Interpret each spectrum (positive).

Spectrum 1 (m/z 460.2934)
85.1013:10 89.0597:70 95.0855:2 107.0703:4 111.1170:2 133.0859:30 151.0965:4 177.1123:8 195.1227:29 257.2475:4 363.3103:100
Likely CCCCCCCCCCCCOCCOCCOCCOCCOS(=O)(=O)O or a close isomer (C20H42O8S, [M+NH4]+). Retention time: 10.7 min.
Peak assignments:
  85.1013 C6H13+
  89.0597 C4H9O2+
  107.0703 C4H11O3+
  133.0859 C6H13O3+
  151.0965 C6H15O4+
  177.1123 C8H17O4+
  195.1227 C8H19O5+
  363.3103 C20H43O5+ (loss of H3NO3S)
Candidates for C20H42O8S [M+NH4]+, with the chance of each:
  CCCCCCCCCCCCOCCOCCOCCOCCOS(=O)(=O)O (75%)
  none of these (25%)

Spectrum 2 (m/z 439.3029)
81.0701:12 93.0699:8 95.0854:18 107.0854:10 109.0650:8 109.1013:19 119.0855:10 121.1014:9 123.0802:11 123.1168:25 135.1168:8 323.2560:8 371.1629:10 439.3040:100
Low-mass fragments fit 135.1168 C10H15+, 123.1168 C9H15+, 119.0855 C9H11+, 109.1013 C8H13+, 109.0650 C7H9O+, 107.0854 C8H11+, 95.0854 C7H11+, 93.0699 C7H9+, 81.0701 C6H9+. Ranked ion formulas (unconfirmed): C23H44NaO6+ (score 0.10, explains 95%). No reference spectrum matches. Retention time: 10.7 min.

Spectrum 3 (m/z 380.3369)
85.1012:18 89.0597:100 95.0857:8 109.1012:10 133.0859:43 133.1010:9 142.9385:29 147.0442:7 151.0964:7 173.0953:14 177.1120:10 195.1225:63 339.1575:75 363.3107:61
[M+NH4]+ of C20H42O5; a weak lead is 3,6,9,12-Tetraoxatetracosan-1-ol, CCCCCCCCCCCCOCCOCCOCCOCCO or something close to it. Likely class: Organooxygen compounds. Retention time: 10.7 min.
Peak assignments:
  85.1012 C6H13+
  95.0857 C7H11+
  109.1012 C8H13+
  133.1010 C10H13+
  151.0964 C6H15O4+
  195.1225 C8H19O5+ (loss of C12H27N)
  363.3107 C20H43O5+ (loss of NH3)
Candidates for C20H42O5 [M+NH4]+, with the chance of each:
  3,6,9,12-Tetraoxatetracosan-1-ol, CCCCCCCCCCCCOCCOCCOCCOCCO (57%)
  none of these (43%)

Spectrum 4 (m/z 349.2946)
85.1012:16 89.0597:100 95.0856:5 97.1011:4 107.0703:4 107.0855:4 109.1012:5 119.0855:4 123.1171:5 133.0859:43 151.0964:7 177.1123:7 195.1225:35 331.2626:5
[M+H]+ of C19H40O5; a weak lead is 2-[2-[2-(2-undecoxyethoxy)ethoxy]ethoxy]ethanol, CCCCCCCCCCCOCCOCCOCCOCCO or something close to it. Retention time: 10.6 min.
Peak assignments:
  85.1012 C6H13+
  95.0856 C7H11+
  97.1011 C7H13+
  107.0703 C4H11O3+
  109.1012 C8H13+
  123.1171 C9H15+
  151.0964 C6H15O4+ (loss of C13H26O)
  195.1225 C8H19O5+ (loss of C11H22)
Candidates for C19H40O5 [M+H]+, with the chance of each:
  2-[2-[2-(2-undecoxyethoxy)ethoxy]ethoxy]ethanol, CCCCCCCCCCCOCCOCCOCCOCCO (54%)
  2-[2-[2-[2-(3-methyldecoxy)ethoxy]ethoxy]ethoxy]ethanol, CCCCCCCC(C)CCOCCOCCOCCOCCO (5%)
  none of these (41%)

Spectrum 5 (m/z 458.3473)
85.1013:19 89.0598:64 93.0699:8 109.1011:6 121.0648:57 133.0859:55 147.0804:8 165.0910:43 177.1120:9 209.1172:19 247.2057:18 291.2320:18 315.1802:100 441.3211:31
[M+NH4]+ of C25H44O6; a weak lead is CCCCCCCCCc1ccc(OCCOCCOCCOCCOCCO)cc1 or something close to it. Retention time: 10.7 min.
Peak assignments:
  85.1013 C6H13+
  93.0699 C7H9+
  109.1011 C8H13+
  121.0648 C8H9O+
  147.0804 C10H11O+
  165.0910 C10H13O2+
  209.1172 C12H17O3+
  247.2057 C17H27O+
  315.1802 C16H27O6+ (loss of C9H21N)
  441.3211 C25H45O6+ (loss of NH3)
Candidates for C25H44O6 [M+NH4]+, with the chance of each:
  CCCCCCC(C)(C)c1ccc(OCCOCCOCCOCCOCCO)cc1 (28%)
  CCCCCCCCCc1ccc(OCCOCCOCCOCCOCCO)cc1 (14%)
  none of these (58%)

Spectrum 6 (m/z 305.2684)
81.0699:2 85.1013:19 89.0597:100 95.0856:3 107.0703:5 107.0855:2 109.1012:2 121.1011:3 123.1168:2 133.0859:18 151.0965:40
Likely 2-[2-(2-undecoxyethoxy)ethoxy]ethanol, CCCCCCCCCCCOCCOCCOCCO or a close isomer (C17H36O4, [M+H]+). Retention time: 10.6 min.
Peak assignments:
  85.1013 C6H13+
  107.0703 C4H11O3+ (loss of C13H26O)
  151.0965 C6H15O4+ (loss of C11H22)
Candidates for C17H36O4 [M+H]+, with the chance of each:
  2-[2-(2-undecoxyethoxy)ethoxy]ethanol, CCCCCCCCCCCOCCOCCOCCO (71%)
  2-[2-[2-(8-methyldecoxy)ethoxy]ethoxy]ethanol, CCC(C)CCCCCCCOCCOCCOCCO (3%)
  none of these (26%)

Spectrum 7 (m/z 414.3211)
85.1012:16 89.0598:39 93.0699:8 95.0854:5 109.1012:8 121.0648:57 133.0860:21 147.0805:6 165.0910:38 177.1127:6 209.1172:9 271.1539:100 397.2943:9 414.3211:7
Likely formula C23H40O5 ([M+NH4]+, ion C23H44NO5+). Retention time: 10.7 min.
Peak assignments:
  85.1012 C6H13+
  93.0699 C7H9+
  95.0854 C7H11+
  109.1012 C8H13+
  121.0648 C8H9O+
  147.0805 C10H11O+
  165.0910 C10H13O2+
  209.1172 C12H17O3+
  271.1539 C14H23O5+ (loss of C9H21N)
  397.2943 C23H41O5+ (loss of NH3)
  414.3211 C23H44NO5+ precursor
Candidates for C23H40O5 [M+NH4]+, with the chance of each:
  CCCCCCC(C)(C)c1ccc(OCCOCCOCCOCCO)cc1 (30%)
  none of these (70%)

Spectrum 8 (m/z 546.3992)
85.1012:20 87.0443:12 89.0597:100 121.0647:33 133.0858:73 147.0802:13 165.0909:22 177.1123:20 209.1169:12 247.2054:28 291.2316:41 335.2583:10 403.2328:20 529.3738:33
[M+NH4]+ of C29H52O8; a weak lead is CCCCCCCCCc1ccc(OCCOCCOCCOCCOCCOCCOCCO)cc1 or something close to it. Retention time: 10.7 min.
Peak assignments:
  85.1012 C6H13+
  87.0443 C4H7O2+
  121.0647 C8H9O+
  147.0802 C10H11O+
  165.0909 C10H13O2+
  209.1169 C12H17O3+
  247.2054 C17H27O+
  291.2316 C19H31O2+
  403.2328 C20H35O8+ (loss of C9H21N)
  529.3738 C29H53O8+ (loss of NH3)
Candidates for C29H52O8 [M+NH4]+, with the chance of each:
  CCCCCCCCCc1ccc(OCCOCCOCCOCCOCCOCCOCCO)cc1 (22%)
  CCCCCCC(C)(C)c1ccc(OCCOCCOCCOCCOCCOCCOCCO)cc1 (18%)
  none of these (60%)

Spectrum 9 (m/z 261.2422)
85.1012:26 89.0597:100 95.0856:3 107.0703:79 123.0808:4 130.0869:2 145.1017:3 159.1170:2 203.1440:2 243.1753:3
Likely 2-(2-undecoxyethoxy)ethanol, CCCCCCCCCCCOCCOCCO or a close isomer (C15H32O3, [M+H]+). Retention time: 10.7 min.
Peak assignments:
  85.1012 C6H13+ (loss of C9H20O3)
  107.0703 C4H11O3+ (loss of C11H22)
Candidates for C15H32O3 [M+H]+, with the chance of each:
  2-(2-undecoxyethoxy)ethanol, CCCCCCCCCCCOCCOCCO (71%)
  none of these (29%)

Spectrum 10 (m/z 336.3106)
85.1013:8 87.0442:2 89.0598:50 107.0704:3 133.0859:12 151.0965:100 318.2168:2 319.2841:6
Likely Triethylene Glycol Monododecyl Ether, CCCCCCCCCCCCOCCOCCOCCO or a close isomer (C18H38O4, [M+NH4]+). Retention time: 10.6 min.
Peak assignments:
  85.1013 C6H13+
  151.0965 C6H15O4+ (loss of C12H27N)
  319.2841 C18H39O4+ (loss of NH3)
Candidates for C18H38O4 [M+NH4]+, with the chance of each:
  Triethylene Glycol Monododecyl Ether, CCCCCCCCCCCCOCCOCCOCCO (72%)
  2-[2-[2-(10-methylundecoxy)ethoxy]ethoxy]ethanol, CC(C)CCCCCCCCCOCCOCCOCCO (6%)
  2-[2-[2-(3-methylundecoxy)ethoxy]ethoxy]ethanol, CCCCCCCCC(C)CCOCCOCCOCCO (5%)
  2-[2-[2-(9-methylundecoxy)ethoxy]ethoxy]ethanol, CCC(C)CCCCCCCCOCCOCCOCCO (4%)
  2-[2-[2-(5-methylundecoxy)ethoxy]ethoxy]ethanol, CCCCCCC(C)CCCCOCCOCCOCCO (3%)
  none of these (10%)

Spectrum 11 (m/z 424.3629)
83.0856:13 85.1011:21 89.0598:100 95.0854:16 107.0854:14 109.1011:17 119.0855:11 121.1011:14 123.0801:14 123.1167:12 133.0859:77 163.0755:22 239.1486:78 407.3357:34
Likely Laureth-5, CCCCCCCCCCCCOCCOCCOCCOCCOCCO or a close isomer (C22H46O6, [M+NH4]+). Retention time: 10.6 min.
Peak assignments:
  83.0856 C6H11+
  85.1011 C6H13+
  95.0854 C7H11+
  107.0854 C8H11+
  109.1011 C8H13+
  119.0855 C9H11+
  123.1167 C9H15+
  239.1486 C10H23O6+ (loss of C12H27N)
  407.3357 C22H47O6+ (loss of NH3)
Candidates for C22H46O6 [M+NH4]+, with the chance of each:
  Laureth-5, CCCCCCCCCCCCOCCOCCOCCOCCOCCO (75%)
  CCCCCCC(C)CCCCOCCOCCOCCOCCOCCO (4%)
  CCCCCCCCC(C)CCOCCOCCOCCOCCOCCO (3%)
  CCCCCCCC(C)CCCOCCOCCOCCOCCOCCO (3%)
  none of these (15%)

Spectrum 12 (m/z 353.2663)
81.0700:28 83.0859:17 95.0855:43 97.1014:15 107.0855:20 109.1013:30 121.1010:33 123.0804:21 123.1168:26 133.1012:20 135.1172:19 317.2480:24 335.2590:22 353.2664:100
Low-mass fragments fit 135.1172 C10H15+, 133.1012 C10H13+, 123.1168 C9H15+, 109.1013 C8H13+, 107.0855 C8H11+, 97.1014 C7H13+, 95.0855 C7H11+, 83.0859 C6H11+, 81.0700 C6H9+. Ranked ion formulas (unconfirmed): C19H38NaO4+ (score 0.11, explains 85%). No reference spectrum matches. Retention time: 10.7 min.

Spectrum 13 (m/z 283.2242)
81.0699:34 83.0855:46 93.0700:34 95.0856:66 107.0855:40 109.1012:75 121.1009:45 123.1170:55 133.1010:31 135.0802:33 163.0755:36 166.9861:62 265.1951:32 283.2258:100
Composition C15H32NaO3+; not identified further. This ion alone may not settle the call. Retention time: 10.7 min.

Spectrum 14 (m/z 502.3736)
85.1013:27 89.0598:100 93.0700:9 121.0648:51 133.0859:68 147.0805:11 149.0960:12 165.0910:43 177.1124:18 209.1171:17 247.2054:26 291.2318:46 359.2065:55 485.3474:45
[M+NH4]+ of C27H48O7; a weak lead is CCCCCCCCCc1ccc(OCCOCCOCCOCCOCCOCCO)cc1 or something close to it. Retention time: 10.7 min.
Peak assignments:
  85.1013 C6H13+
  93.0700 C7H9+
  121.0648 C8H9O+
  147.0805 C10H11O+
  149.0960 C10H13O+
  165.0910 C10H13O2+
  209.1171 C12H17O3+
  247.2054 C17H27O+
  359.2065 C18H31O7+ (loss of C9H21N)
  485.3474 C27H49O7+ (loss of NH3)
Candidates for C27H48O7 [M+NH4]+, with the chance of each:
  CCCCCCC(C)(C)c1ccc(OCCOCCOCCOCCOCCOCCO)cc1 (21%)
  CCCCCCCCCc1ccc(OCCOCCOCCOCCOCCOCCO)cc1 (14%)
  none of these (65%)

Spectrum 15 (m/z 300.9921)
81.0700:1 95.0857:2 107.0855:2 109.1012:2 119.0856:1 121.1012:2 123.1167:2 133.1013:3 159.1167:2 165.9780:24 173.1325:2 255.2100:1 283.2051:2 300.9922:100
Tentative composition C14H9N2S3+. The call may need more than this one scan. Retention time: 10.7 min.
Peak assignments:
  165.9780 C7H4NS2+ (loss of C7H5NS)
  300.9922 C14H9N2S3+ precursor
Candidates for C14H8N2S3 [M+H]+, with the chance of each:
  2-(1,3-benzothiazol-2-ylsulfanyl)-1,3-benzothiazole, c1ccc2sc(Sc3nc4ccccc4s3)nc2c1 (5%)
  1-isothiocyanato-4-(4-isothiocyanatophenyl)sulfanylbenzene, S=C=Nc1ccc(Sc2ccc(N=C=S)cc2)cc1 (5%)
  none of these (90%)

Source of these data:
Source given for the study: environmental samples
Mass spectrometer: Q Exactive
Study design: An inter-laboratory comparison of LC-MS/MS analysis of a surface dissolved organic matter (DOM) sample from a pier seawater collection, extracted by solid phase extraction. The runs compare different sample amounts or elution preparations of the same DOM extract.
Setting: pier surface seawater
Extract: solid phase extraction (PPL)
Material: surface seawater dissolved organic matter
Project: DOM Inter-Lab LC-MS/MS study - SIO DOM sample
Keywords: DOM, LC-MS/MS, Inter-Lab comparison
Accession: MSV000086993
